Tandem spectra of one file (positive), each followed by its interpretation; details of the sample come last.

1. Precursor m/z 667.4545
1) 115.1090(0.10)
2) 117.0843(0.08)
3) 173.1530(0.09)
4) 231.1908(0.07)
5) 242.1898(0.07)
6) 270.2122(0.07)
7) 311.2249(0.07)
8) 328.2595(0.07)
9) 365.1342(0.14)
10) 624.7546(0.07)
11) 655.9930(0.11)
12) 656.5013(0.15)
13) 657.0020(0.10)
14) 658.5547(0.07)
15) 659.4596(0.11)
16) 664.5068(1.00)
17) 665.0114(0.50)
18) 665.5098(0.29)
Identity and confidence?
Best ion formula, uncertain: C39H64NaO7+. Another ion of the same compound would help confirm this. Some main peaks are unassigned, so the spectrum may be mixed. RT = 9.3 min

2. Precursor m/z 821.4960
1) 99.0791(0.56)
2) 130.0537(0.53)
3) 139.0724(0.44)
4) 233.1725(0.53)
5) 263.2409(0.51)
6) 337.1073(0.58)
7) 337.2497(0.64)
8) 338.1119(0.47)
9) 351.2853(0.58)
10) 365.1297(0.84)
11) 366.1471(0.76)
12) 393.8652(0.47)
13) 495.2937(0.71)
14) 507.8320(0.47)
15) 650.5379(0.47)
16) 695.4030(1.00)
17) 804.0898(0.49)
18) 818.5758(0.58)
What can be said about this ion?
Best ion formula, uncertain: C43H74NaO13+. Another ion of the same compound would help confirm this. RT = 9.2 min.
Peaks:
  99.0791 C6H11O+
  139.0724 C6H12NaO2+
  233.1725 C12H25O4+
  695.4030 C37H59O12+

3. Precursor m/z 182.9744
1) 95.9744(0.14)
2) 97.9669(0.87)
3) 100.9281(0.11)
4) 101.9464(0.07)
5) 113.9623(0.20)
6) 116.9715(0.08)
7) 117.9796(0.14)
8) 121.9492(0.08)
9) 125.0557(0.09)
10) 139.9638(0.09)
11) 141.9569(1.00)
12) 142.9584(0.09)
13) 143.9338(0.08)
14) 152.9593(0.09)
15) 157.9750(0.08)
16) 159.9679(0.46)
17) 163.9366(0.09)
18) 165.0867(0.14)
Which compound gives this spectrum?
Likely inorganic or metal-containing ion. RT = 10.0 min

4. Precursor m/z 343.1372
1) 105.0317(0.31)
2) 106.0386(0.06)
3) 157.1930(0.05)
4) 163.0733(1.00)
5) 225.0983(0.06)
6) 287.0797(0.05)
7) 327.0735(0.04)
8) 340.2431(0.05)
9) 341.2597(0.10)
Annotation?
Best ion formula, uncertain: C16H23O8+. RT = 8.1 min.
Structure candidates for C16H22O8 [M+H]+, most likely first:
  O=C(OCCCOC1OC(CO)C(O)C(O)C1O)c1ccccc1 (in silico), p=0.10
  something else, p=0.90
Peaks:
  105.0317 C7H5O+
  163.0733 C10H11O2+

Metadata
Species: Homo sapiens
MS platform: maXis
Study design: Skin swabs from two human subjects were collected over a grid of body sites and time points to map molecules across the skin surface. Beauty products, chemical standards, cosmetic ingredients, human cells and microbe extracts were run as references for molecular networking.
Sample: material: skin swab
Project: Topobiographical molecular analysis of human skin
